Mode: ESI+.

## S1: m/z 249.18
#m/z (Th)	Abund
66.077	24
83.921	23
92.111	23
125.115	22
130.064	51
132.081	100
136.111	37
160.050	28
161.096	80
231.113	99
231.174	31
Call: No annotation. Retention time: 1.7 min.

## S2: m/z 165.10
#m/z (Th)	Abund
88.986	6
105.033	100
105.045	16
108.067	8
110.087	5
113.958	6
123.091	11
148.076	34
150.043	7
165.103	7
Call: No annotation. Retention time: 2.2 min.

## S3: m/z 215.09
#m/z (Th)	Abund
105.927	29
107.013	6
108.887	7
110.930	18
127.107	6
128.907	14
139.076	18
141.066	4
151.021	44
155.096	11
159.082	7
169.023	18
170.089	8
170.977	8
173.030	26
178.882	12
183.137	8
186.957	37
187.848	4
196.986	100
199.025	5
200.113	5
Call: Not annotated. Retention time: 7.6 min.

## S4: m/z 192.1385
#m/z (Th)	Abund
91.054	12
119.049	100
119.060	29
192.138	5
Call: Unknown. Retention time: 9.4 min.

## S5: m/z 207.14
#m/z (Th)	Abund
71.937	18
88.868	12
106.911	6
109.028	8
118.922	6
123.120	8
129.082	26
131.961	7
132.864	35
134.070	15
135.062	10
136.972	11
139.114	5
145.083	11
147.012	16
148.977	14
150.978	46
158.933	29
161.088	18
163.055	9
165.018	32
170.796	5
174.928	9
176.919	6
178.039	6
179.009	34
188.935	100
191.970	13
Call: Not annotated. Retention time: 10.0 min.

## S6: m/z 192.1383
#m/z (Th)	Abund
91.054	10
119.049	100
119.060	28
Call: Unknown. Retention time: 10.0 min.

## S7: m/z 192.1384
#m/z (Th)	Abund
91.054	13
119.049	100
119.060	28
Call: Unknown. Retention time: 10.5 min.

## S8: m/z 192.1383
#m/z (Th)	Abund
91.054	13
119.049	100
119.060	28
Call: Not annotated. Retention time: 11.3 min.

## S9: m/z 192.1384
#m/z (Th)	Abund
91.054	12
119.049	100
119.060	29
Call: Unassigned. Retention time: 12.4 min.

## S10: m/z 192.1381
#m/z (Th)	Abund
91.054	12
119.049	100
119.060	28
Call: No annotation. Retention time: 13.3 min.

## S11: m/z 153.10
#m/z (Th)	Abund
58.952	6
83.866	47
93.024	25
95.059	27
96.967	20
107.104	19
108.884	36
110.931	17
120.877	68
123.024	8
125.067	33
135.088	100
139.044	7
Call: No annotation. Retention time: 13.7 min.

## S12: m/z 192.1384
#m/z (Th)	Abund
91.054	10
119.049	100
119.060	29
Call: Unassigned. Retention time: 14.3 min.

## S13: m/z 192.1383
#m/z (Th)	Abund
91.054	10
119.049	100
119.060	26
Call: Not annotated. Retention time: 15.5 min.

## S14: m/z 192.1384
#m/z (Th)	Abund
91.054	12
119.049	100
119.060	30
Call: Not annotated. Retention time: 16.2 min.

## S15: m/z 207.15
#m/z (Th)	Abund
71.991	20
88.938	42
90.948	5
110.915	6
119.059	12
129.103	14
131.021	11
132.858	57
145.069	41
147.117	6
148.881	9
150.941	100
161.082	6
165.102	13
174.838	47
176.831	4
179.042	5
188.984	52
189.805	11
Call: Unassigned. Retention time: 16.9 min.

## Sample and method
Acquired on: LTQ Orbitrap XL
Study design: Non-target screening of polar organic contaminants in Swiss wastewater effluent using high resolution MS/MS.
Preparation in this study: LC-HRMS/MS on LTQ Orbitrap XL, positive electrospray ionization mode.
Run details: method: positive mode, LTQ Orbitrap XL; material: wastewater effluent
Data set: Characterising Swiss Wastewater with HR-MS/MS 2014
Keywords: Wastewater effluent
